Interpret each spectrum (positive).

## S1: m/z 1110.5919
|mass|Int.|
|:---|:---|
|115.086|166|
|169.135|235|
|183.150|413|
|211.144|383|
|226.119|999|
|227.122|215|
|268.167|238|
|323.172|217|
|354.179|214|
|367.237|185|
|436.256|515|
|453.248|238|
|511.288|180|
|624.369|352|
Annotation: Fragments with one fitting formula: 115.086 C5H11N2O+. No formula scored well. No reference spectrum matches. RT 5.5 min.

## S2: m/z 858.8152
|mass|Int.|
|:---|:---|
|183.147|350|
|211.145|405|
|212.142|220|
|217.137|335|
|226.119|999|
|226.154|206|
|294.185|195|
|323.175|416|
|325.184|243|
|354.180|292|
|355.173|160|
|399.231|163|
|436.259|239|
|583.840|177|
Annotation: No formula scored well. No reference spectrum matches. RT 5.4 min.

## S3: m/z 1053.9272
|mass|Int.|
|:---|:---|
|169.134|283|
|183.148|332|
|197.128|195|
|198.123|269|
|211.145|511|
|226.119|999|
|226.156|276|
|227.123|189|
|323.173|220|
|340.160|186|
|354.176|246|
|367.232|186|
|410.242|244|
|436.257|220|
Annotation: No formula scored well. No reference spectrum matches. RT 5.4 min.

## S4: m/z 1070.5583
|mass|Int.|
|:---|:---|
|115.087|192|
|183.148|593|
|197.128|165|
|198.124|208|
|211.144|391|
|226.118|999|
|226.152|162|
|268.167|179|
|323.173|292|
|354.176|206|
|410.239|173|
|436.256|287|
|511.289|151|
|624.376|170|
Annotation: Fragments with one fitting formula: 115.087 C5H11N2O+. No formula scored well. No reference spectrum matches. RT 5.3 min.

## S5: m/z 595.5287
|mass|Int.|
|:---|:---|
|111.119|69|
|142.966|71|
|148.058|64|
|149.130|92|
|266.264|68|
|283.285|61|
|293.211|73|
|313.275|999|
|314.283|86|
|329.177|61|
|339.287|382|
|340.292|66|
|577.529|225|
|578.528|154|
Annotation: Composition C37H71O5+; not identified further. RT 9.0 min.

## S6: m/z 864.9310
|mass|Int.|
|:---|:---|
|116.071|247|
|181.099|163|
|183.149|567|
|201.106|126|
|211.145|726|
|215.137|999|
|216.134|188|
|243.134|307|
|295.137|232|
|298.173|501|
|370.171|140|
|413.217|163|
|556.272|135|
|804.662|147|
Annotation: Fragments with one fitting formula: 116.071 C5H10NO2+. No formula scored well. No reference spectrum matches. RT 3.5 min.

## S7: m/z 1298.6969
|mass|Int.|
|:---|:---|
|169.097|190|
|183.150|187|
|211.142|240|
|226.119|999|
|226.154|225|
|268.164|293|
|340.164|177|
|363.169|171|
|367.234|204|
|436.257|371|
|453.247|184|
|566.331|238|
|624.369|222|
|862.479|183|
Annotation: No formula scored well. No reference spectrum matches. RT 5.2 min.

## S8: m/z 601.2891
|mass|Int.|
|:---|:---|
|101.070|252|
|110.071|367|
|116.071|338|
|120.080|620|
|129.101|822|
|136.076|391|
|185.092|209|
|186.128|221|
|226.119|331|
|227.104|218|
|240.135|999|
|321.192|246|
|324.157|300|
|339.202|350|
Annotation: Fragments with one fitting formula: 136.076 C8H10NO+, 120.080 C8H10N+, 116.071 C5H10NO2+, 110.071 C5H8N3+, 101.070 C4H9N2O+. No formula scored well. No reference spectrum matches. RT 2.9 min.

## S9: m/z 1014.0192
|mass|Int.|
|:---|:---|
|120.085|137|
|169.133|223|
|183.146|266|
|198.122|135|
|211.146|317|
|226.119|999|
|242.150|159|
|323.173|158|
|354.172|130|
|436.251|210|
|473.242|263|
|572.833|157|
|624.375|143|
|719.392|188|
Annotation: Fragments with one fitting formula: 169.133 C9H17N2O+. No formula scored well. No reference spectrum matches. RT 5.6 min.

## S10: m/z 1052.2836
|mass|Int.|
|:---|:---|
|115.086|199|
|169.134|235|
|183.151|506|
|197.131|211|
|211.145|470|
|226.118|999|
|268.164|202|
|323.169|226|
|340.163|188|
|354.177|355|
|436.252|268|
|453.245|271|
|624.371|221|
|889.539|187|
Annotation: Fragments with one fitting formula: 169.134 C9H17N2O+, 115.086 C5H11N2O+. No formula scored well. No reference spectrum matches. RT 5.4 min.

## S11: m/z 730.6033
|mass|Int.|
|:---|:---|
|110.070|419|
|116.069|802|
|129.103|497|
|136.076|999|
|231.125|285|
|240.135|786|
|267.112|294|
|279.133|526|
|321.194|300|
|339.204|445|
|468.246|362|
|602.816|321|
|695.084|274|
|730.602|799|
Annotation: Fragments with one fitting formula: 136.076 C8H10NO+, 129.103 C6H13N2O+. No formula scored well. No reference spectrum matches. RT 2.6 min.

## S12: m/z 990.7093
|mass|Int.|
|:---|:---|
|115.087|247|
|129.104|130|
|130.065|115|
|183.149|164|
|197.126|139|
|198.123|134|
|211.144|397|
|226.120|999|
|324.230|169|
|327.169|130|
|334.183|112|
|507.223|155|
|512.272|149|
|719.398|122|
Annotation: Fragments with one fitting formula: 130.065 C9H8N+, 115.087 C5H11N2O+. No formula scored well. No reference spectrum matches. RT 6.1 min.

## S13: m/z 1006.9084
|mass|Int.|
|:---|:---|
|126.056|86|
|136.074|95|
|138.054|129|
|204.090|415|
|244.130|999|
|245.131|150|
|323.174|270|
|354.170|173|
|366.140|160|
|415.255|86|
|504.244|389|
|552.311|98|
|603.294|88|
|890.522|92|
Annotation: No formula scored well. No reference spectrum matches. RT 4.3 min.

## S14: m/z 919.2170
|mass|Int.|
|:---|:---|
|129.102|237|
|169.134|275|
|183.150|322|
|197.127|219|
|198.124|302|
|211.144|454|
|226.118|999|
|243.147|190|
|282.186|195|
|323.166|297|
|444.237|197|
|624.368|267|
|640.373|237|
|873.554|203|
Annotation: Fragments with one fitting formula: 169.134 C9H17N2O+. No formula scored well. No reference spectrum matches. RT 5.6 min.

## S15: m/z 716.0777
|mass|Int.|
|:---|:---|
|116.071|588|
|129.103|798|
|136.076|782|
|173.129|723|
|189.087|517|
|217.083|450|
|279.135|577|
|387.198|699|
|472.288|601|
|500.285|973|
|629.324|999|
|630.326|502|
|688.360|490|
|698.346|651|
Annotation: Fragments with one fitting formula: 136.076 C8H10NO+, 129.103 C6H13N2O+, 116.071 C5H10NO2+. No formula scored well. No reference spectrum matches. RT 3.1 min.

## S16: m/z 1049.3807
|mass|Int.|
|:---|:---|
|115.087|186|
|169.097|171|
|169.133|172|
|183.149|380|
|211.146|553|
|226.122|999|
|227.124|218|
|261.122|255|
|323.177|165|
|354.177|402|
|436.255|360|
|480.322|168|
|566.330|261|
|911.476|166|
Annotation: Fragments with one fitting formula: 115.087 C5H11N2O+. No formula scored well. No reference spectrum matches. RT 5.8 min.

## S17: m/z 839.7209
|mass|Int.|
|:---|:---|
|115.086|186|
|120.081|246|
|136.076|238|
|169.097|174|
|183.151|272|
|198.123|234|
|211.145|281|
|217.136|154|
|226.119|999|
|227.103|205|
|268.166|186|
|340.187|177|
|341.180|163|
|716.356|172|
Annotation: Fragments with one fitting formula: 136.076 C8H10NO+, 120.081 C8H10N+, 115.086 C5H11N2O+. No formula scored well. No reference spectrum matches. RT 4.6 min.

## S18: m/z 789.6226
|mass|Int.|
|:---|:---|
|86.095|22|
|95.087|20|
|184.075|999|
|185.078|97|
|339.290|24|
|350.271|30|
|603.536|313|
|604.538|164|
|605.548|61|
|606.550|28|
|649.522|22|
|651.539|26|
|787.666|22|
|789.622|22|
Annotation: Tentatively the lipid PC 36:1 (C44H86NO8P, [M+H]+). The selected precursor is its M+1 isotope peak. RT 9.2 min.

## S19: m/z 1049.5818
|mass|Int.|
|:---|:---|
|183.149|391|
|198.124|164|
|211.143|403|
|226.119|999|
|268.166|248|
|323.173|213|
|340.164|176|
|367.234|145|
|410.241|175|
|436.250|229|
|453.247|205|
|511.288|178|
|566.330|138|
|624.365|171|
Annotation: No formula scored well. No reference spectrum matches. RT 5.4 min.

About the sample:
Organism or sample type: Homo sapiens
Instrument: maXis
Study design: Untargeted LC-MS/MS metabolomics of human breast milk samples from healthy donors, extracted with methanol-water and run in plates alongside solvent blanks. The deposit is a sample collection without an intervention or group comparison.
Sample: method: positive ESI, C18 RP-UPLC, maXis Impact, 10 uL injection; extract: methanol-water (4:1); clinical group: healthy; material: breast milk
